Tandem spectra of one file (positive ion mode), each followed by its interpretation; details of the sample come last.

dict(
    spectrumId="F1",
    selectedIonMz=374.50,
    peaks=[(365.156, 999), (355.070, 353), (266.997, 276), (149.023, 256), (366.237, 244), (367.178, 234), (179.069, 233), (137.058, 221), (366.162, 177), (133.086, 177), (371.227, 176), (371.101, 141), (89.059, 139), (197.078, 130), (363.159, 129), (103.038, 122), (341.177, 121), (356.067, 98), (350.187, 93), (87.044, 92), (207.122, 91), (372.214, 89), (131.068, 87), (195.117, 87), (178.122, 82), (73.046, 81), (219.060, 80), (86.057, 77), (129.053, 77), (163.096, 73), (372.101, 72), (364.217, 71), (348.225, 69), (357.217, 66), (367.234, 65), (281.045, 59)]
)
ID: Likely siloxane background ion. This scan alone may not settle the call. Confidence 0.93. It comes off at 7.2 min.

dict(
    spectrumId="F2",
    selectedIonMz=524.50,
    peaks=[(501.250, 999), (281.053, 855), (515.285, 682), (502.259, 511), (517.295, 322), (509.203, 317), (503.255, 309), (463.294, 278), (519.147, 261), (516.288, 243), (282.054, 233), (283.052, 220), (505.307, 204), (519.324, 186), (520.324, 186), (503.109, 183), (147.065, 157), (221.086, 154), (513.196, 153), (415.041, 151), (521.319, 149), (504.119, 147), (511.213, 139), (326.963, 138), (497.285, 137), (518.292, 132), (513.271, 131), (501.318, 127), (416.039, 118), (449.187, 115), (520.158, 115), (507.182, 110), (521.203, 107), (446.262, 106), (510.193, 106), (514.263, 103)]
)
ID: Likely siloxane background ion. This scan alone may not settle the call. Confidence 0.93. It comes off at 7.2 min.

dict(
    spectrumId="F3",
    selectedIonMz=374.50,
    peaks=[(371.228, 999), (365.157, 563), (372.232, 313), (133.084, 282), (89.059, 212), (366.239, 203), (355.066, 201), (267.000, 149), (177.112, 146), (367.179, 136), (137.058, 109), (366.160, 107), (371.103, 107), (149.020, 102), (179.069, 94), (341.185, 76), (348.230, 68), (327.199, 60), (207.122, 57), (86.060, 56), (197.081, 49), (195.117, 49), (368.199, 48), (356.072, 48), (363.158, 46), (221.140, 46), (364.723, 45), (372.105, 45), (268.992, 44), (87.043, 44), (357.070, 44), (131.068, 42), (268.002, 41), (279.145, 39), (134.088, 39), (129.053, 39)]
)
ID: Likely siloxane background ion. This scan alone may not settle the call. Confidence 0.93. It comes off at 7.2 min.

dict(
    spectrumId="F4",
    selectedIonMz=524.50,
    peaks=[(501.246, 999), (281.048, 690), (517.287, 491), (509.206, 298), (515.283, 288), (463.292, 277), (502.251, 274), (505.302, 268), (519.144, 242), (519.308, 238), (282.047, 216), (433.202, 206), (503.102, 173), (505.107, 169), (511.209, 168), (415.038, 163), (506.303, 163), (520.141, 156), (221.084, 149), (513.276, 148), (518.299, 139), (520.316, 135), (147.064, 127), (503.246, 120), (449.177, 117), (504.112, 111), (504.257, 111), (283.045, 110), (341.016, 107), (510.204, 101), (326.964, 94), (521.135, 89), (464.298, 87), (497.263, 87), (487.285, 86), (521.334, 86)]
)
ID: Likely siloxane background ion. This scan alone may not settle the call. Confidence 0.93. It comes off at 7.2 min.

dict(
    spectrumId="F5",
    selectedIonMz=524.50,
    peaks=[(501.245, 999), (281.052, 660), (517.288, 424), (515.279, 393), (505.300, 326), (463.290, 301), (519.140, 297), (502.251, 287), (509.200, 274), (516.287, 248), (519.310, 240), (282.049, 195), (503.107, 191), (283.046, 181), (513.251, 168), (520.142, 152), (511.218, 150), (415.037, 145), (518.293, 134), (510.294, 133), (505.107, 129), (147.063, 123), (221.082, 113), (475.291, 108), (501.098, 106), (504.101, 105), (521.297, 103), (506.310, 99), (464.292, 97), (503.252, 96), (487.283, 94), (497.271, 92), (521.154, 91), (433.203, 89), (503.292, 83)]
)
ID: Likely siloxane background ion. This scan alone may not settle the call. Confidence 0.93. It comes off at 7.2 min.

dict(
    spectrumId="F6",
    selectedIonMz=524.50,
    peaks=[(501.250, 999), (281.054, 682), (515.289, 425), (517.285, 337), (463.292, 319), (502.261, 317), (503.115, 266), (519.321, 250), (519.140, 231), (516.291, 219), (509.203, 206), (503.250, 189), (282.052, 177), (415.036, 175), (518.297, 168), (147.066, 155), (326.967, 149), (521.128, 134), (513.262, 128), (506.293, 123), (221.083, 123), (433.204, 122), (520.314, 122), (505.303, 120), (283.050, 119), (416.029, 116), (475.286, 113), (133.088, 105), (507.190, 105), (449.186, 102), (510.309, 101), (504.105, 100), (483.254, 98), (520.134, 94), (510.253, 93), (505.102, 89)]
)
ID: Likely siloxane background ion. This scan alone may not settle the call. Confidence 0.93. It comes off at 7.2 min.

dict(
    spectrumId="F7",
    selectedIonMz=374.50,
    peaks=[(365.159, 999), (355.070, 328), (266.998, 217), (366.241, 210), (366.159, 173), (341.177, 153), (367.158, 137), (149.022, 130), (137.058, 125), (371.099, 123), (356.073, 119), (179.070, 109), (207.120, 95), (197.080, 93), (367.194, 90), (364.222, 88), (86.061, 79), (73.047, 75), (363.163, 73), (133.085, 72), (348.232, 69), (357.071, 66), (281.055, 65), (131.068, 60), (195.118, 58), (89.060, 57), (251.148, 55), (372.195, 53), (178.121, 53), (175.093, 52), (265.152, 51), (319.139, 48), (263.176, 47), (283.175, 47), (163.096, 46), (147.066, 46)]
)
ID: Likely siloxane background ion. This scan alone may not settle the call. Confidence 0.93. It comes off at 7.2 min.

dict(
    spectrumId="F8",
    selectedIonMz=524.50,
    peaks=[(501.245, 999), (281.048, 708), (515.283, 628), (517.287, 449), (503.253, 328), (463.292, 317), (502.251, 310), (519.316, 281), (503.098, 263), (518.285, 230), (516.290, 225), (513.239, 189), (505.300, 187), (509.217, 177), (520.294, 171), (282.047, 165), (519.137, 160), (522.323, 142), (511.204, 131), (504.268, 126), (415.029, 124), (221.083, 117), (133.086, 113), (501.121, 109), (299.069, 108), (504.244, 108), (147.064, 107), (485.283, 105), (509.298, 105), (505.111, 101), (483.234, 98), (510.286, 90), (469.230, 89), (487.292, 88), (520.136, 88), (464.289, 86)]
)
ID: Likely siloxane background ion. This scan alone may not settle the call. Confidence 0.93. It comes off at 7.2 min.

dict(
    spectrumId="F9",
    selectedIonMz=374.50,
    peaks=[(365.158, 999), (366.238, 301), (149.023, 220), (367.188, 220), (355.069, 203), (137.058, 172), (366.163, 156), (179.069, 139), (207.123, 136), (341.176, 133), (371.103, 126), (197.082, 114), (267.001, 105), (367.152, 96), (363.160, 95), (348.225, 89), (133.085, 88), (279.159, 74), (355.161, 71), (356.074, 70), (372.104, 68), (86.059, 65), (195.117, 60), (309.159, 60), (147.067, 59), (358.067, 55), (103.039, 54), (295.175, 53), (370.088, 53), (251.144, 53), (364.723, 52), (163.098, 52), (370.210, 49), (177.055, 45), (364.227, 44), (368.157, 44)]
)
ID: Likely siloxane background ion. This scan alone may not settle the call. Confidence 0.93. It comes off at 7.2 min.

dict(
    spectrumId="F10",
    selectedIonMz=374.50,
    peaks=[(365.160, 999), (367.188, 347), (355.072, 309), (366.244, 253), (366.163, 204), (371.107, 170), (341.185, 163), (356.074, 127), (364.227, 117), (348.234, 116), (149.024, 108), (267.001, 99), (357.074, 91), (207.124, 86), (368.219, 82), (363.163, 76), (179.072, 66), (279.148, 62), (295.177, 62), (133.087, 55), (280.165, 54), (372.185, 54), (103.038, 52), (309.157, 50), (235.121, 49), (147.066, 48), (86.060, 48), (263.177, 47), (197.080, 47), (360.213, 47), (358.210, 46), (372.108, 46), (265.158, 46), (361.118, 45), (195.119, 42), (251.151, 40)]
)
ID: Likely siloxane background ion. This scan alone may not settle the call. Confidence 0.93. It comes off at 7.2 min.

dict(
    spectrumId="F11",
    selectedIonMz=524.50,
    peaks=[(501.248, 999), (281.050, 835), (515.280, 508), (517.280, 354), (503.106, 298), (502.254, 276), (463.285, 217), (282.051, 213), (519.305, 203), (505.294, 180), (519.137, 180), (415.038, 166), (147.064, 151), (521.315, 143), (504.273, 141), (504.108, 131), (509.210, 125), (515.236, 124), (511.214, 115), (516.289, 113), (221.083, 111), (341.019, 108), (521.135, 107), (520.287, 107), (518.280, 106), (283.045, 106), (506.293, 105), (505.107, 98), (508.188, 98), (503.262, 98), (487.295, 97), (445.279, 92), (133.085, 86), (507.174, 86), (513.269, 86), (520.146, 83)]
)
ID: Likely siloxane background ion. This scan alone may not settle the call. Confidence 0.93. It comes off at 7.3 min.

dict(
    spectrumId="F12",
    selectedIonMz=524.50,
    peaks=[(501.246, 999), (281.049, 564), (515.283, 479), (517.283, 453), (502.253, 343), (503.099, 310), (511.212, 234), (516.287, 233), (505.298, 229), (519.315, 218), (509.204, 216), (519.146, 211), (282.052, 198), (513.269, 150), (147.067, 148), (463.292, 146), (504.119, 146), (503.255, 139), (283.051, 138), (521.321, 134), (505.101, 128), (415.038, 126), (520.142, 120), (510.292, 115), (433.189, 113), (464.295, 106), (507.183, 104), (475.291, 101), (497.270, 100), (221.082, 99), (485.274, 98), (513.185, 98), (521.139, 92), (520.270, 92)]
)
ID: Likely siloxane background ion. This scan alone may not settle the call. Confidence 0.93. It comes off at 7.2 min.

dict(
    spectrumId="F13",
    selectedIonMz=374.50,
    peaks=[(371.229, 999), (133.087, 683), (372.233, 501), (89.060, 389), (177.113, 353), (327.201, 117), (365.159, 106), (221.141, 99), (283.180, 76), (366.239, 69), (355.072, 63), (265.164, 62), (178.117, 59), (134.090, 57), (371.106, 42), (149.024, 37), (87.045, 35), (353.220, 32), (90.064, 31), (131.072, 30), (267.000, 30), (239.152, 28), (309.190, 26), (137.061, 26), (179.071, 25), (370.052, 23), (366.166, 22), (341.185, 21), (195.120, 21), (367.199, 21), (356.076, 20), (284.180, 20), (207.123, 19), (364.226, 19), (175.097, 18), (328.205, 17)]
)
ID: Likely siloxane background ion. This scan alone may not settle the call. Confidence 0.93. It comes off at 7.2 min.

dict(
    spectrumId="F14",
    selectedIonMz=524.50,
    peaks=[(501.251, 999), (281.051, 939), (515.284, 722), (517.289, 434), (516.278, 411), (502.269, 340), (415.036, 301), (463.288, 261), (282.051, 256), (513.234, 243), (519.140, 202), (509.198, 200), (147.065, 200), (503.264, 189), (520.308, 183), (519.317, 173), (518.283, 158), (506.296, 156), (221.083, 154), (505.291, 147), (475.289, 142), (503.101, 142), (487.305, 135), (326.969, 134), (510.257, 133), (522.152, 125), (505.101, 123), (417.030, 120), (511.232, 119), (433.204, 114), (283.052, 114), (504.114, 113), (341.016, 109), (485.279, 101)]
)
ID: Likely siloxane background ion. This scan alone may not settle the call. Confidence 0.93. It comes off at 7.3 min.

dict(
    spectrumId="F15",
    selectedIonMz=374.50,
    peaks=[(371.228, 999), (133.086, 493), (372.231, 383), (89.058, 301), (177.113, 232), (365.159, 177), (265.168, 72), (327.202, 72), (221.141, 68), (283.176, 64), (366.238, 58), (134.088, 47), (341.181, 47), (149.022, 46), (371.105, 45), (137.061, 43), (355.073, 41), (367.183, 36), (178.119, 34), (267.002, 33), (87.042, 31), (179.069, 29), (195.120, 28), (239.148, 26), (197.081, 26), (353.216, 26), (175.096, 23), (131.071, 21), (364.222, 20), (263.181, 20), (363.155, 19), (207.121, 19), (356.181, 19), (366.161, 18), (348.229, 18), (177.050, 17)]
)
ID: Likely siloxane background ion. This scan alone may not settle the call. Confidence 0.93. It comes off at 7.2 min.

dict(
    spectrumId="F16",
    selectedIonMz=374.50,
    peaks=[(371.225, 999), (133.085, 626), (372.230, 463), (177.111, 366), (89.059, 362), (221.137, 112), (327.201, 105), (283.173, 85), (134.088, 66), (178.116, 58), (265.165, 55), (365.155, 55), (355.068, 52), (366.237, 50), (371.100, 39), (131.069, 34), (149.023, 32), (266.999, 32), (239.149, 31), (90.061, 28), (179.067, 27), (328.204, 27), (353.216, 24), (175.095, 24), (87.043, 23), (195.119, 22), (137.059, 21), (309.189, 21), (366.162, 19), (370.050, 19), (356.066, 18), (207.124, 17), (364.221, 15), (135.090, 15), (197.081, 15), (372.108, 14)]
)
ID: Likely siloxane background ion. This scan alone may not settle the call. Confidence 0.93. It comes off at 7.3 min.

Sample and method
Sample origin: Homo sapiens
Acquired on: TripleTOF 5600+
Study design: Serum metabolomics of patients with non-alcoholic steatohepatitis (NASH) and patients with hepatocellular carcinoma arising on a NASH background (NASH-HCC). The study looks for metabolites and pathways that separate the two groups.
Sample metadata: method: SWATH positive mode; material: serum; clinical group: NASH with hepatocellular carcinoma
Study: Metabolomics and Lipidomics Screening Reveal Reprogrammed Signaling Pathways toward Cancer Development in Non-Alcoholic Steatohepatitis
